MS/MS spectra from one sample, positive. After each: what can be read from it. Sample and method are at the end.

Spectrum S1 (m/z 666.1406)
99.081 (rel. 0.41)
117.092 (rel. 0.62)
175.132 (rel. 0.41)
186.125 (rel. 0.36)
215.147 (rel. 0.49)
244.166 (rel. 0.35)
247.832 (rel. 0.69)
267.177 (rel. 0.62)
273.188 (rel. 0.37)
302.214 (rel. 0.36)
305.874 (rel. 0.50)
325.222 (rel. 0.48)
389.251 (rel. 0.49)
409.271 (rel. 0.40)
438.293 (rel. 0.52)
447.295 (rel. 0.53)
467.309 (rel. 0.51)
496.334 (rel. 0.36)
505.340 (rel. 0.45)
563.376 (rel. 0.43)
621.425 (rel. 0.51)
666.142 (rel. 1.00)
Likely inorganic or metal-containing ion. This scan alone may not settle the call. RT 601 s.

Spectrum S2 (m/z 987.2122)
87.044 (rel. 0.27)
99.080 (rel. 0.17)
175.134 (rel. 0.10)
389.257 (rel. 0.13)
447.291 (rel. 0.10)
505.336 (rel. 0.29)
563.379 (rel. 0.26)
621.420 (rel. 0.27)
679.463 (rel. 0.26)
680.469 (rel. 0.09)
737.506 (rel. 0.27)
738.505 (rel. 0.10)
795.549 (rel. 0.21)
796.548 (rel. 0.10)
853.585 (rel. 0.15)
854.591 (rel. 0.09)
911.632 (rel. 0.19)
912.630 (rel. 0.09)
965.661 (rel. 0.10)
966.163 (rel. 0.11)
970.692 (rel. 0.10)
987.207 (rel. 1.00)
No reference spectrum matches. Formula: undetermined. Fragments with one fitting formula: 99.080 C6H11O+, 87.044 C4H7O2+. RT 601 s.

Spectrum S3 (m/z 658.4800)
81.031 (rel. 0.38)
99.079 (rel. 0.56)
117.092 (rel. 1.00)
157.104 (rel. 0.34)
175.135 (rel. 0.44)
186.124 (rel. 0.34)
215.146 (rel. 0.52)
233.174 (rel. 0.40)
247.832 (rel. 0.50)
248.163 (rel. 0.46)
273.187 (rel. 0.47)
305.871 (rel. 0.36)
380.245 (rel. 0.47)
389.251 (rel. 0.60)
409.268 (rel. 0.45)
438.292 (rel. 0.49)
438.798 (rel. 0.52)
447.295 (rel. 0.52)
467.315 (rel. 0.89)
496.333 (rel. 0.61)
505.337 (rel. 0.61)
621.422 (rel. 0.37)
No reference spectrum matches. Formula: undetermined. Fragments with one fitting formula: 117.092 C6H13O2+. RT 602 s.

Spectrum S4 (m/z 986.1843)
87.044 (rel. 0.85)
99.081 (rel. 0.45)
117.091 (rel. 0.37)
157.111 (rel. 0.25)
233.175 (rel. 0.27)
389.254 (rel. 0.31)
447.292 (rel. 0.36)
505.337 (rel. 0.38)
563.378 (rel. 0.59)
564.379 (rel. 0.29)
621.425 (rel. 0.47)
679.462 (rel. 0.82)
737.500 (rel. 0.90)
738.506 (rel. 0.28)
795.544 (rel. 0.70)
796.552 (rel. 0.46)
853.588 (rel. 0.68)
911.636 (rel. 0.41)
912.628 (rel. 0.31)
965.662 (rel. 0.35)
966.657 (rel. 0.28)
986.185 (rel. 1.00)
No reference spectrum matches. Formula: undetermined. Fragments with one fitting formula: 117.091 C6H13O2+, 99.081 C6H11O+, 87.044 C4H7O2+. RT 602 s.

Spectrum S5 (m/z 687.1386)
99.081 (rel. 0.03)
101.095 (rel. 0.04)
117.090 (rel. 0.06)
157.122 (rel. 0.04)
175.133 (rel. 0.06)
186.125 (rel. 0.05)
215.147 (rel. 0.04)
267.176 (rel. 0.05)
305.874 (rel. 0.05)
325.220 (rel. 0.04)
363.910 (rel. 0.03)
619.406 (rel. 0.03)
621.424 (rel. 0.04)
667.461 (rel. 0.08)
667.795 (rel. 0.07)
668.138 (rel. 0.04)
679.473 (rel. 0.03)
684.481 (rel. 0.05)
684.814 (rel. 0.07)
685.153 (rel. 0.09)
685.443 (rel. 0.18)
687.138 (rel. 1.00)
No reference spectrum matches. Formula: undetermined. Fragments with one fitting formula: 157.122 C9H17O2+, 99.081 C6H11O+. RT 608 s.

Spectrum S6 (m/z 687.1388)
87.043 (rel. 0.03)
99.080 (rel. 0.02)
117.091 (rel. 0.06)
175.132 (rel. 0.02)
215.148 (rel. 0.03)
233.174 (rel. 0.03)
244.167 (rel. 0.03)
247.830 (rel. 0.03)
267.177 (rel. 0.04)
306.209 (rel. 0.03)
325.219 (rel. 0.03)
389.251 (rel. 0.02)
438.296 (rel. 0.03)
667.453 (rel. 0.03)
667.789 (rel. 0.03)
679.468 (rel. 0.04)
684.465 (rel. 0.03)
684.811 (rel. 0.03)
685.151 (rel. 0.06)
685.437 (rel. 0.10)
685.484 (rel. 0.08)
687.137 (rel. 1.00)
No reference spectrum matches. Formula: undetermined. Fragments with one fitting formula: 117.091 C6H13O2+, 99.080 C6H11O+. RT 610 s.

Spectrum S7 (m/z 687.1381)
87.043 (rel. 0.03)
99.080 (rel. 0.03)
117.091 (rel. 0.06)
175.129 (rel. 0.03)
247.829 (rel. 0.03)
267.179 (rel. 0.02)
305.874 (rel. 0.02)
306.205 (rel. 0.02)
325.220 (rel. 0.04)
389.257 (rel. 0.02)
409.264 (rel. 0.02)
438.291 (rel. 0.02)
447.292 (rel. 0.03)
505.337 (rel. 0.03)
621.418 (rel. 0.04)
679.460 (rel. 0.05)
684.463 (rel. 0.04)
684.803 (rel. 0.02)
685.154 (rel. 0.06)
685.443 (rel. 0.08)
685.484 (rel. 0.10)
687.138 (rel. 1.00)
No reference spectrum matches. Formula: undetermined. Fragments with one fitting formula: 117.091 C6H13O2+, 99.080 C6H11O+. RT 611 s.

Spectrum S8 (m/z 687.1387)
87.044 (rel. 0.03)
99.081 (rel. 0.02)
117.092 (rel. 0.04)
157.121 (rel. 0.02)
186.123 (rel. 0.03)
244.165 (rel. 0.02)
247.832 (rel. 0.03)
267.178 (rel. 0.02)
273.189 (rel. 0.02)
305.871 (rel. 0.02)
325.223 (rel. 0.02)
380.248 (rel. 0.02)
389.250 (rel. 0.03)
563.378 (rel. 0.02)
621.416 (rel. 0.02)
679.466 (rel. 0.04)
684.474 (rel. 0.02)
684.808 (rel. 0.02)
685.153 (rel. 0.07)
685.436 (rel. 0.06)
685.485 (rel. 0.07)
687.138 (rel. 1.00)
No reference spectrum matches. Formula: undetermined. Fragments with one fitting formula: 99.081 C6H11O+, 87.044 C4H7O2+. RT 612 s.

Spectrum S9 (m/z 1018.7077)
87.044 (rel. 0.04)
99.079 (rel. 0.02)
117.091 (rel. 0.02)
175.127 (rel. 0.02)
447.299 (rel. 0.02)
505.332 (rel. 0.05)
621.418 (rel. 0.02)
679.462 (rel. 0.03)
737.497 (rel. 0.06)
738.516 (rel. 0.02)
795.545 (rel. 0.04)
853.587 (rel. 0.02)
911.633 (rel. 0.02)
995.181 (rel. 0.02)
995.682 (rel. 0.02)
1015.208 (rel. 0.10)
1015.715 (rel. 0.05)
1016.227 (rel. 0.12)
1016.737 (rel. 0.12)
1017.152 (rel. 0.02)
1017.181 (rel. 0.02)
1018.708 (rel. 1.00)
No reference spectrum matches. Formula: undetermined. Fragments with one fitting formula: 117.091 C6H13O2+, 87.044 C4H7O2+. RT 612 s.

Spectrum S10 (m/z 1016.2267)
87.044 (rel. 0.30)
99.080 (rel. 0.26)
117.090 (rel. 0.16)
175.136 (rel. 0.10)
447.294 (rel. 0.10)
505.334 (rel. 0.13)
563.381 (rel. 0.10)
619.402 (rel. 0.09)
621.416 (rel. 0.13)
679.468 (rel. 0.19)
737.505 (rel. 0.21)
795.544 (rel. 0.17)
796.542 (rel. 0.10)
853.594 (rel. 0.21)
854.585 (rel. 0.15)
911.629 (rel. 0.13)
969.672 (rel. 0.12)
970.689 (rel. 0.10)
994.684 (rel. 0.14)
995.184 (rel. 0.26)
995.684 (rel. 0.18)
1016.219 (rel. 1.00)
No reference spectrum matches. Formula: undetermined. Fragments with one fitting formula: 99.080 C6H11O+, 87.044 C4H7O2+. RT 613 s.

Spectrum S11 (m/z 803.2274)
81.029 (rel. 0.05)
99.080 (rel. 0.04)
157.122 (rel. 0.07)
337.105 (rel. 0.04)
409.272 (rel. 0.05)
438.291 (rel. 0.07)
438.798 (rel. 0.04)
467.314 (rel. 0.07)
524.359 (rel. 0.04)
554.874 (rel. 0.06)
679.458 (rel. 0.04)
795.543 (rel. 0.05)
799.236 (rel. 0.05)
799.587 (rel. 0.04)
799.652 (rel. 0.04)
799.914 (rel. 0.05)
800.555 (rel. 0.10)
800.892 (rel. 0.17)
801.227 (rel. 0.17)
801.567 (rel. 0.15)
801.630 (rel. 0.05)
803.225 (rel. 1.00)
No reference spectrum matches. Formula: undetermined. Fragments with one fitting formula: 157.122 C9H17O2+, 99.080 C6H11O+. RT 615 s.

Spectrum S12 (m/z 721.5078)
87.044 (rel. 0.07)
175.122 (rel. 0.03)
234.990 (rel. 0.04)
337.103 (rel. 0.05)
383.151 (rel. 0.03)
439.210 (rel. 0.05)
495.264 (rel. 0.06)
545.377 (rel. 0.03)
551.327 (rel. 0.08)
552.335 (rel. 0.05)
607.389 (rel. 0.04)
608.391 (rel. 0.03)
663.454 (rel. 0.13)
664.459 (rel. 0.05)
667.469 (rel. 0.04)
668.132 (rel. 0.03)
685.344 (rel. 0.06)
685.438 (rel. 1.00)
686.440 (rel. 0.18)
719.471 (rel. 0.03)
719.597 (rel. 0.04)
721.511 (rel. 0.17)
Ion formula probably C44H70N2O4P+. Another ion of the same compound would help confirm this. Some main peaks are unassigned, so the spectrum may be mixed. RT 615 s.

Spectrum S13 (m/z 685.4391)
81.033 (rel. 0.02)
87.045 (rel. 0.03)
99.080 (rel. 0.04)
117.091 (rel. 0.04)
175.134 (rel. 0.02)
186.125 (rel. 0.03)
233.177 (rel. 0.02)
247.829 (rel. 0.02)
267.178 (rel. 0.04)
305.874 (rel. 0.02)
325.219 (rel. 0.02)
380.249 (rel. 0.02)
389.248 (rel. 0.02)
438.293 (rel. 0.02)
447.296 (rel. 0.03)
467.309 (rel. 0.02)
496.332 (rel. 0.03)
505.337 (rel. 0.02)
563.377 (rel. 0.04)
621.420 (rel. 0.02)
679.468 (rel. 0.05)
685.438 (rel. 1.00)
Ion formula probably C42H63NaO4P+. Another ion of the same compound would help confirm this. RT 615 s.

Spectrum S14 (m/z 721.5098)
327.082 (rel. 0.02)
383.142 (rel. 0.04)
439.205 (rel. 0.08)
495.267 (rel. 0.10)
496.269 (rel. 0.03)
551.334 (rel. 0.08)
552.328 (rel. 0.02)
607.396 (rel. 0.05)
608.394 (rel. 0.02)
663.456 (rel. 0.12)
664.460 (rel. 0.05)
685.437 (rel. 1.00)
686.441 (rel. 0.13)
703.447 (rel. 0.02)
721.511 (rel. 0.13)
Ion formula probably C44H70N2O4P+. Another ion of the same compound would help confirm this. Some main peaks are unassigned, so the spectrum may be mixed. RT 616 s.

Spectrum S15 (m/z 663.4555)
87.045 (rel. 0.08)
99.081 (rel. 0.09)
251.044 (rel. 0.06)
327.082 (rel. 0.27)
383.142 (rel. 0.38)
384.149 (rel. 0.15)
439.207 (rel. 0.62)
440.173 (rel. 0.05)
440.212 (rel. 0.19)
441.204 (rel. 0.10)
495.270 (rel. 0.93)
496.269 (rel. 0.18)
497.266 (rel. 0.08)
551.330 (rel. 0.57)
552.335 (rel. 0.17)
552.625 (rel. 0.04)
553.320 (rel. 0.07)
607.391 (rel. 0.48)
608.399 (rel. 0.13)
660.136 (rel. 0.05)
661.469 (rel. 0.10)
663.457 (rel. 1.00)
Ion formula C42H64O4P+; adduct and structure open. RT 616 s.

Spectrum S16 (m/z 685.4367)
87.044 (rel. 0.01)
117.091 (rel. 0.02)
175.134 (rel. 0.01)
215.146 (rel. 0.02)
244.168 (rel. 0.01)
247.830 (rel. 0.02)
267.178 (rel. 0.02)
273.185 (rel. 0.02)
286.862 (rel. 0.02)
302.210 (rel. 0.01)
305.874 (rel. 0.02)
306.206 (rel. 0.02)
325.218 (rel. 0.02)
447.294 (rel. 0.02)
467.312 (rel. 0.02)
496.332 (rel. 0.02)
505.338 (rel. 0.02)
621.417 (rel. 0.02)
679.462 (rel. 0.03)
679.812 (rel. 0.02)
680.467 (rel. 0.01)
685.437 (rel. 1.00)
Ion formula probably C42H63NaO4P+. Another ion of the same compound would help confirm this. RT 616 s.

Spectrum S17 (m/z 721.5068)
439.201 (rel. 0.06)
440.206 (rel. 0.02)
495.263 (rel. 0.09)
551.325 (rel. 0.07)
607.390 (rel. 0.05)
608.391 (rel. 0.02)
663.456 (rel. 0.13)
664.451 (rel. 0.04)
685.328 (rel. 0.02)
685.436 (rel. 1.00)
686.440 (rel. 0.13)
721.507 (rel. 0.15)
Ion formula probably C44H70N2O4P+. Another ion of the same compound would help confirm this. Some main peaks are unassigned, so the spectrum may be mixed. RT 617 s.

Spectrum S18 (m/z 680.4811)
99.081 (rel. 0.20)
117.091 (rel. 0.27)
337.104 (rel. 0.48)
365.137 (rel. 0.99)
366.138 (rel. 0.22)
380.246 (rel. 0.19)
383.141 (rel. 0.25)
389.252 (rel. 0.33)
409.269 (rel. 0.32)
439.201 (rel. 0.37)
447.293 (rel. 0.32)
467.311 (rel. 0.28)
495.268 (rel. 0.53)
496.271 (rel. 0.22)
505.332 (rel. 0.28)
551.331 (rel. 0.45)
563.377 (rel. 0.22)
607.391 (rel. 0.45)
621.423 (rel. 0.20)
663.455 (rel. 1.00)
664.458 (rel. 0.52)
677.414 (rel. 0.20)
Ion formula probably C42H67NO4P+. This scan alone may not settle the call. RT 617 s.

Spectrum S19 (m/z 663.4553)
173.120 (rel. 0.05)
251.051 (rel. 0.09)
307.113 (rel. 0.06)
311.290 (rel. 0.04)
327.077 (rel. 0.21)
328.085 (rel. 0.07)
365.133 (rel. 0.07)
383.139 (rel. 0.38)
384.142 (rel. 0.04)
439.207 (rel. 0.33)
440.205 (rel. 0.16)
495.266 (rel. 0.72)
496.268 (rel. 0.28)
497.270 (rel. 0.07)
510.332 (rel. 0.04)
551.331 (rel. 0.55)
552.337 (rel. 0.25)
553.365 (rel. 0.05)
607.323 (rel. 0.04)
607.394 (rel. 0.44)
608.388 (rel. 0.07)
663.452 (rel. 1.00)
Ion formula C42H64O4P+; adduct and structure open. This scan alone may not settle the call. RT 617 s.

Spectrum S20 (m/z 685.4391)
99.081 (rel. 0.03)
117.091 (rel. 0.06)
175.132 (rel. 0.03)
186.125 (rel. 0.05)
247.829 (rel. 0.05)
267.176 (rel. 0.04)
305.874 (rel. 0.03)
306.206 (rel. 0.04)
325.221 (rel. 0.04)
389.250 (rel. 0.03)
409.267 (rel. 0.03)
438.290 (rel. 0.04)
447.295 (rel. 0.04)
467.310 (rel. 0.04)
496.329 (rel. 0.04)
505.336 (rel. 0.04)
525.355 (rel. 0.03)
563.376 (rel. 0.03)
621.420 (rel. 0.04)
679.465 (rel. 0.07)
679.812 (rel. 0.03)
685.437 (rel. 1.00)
Ion formula probably C42H63NaO4P+. Another ion of the same compound would help confirm this. RT 618 s.

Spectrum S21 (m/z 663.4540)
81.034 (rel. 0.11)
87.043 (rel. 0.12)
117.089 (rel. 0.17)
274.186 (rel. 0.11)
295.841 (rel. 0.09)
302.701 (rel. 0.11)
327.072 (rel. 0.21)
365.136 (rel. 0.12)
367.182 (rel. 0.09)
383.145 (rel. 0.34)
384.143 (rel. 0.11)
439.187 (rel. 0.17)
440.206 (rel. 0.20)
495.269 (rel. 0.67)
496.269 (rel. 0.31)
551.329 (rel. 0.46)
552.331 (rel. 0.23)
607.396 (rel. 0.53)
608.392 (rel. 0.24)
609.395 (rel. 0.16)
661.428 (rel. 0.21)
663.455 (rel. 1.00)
Tentatively Tris(2,4-di-tert-butylphenyl)phosphate, CC(C)(C)c1ccc(OP(=O)(Oc2ccc(C(C)(C)C)cc2C(C)(C)C)Oc2ccc(C(C)(C)C)cc2C(C)(C)C)c(C(C)(C)C)c1 (C42H63O4P, [M+H]+). RT 618 s.

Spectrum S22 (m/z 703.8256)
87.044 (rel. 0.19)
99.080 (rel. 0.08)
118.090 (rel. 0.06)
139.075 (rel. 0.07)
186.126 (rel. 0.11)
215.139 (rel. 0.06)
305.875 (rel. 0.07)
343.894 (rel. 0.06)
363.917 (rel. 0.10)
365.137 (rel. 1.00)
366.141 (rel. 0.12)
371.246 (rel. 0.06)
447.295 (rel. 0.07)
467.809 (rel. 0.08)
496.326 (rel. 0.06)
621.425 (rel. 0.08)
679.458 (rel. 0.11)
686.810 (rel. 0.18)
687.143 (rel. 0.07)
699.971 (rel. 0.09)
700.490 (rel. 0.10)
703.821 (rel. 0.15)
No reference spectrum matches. Formula: undetermined. Fragments with one fitting formula: 99.080 C6H11O+, 87.044 C4H7O2+. RT 624 s.

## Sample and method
Species: Homo sapiens
Instrument: maXis
Material: feces
Title: Danone fermentation study
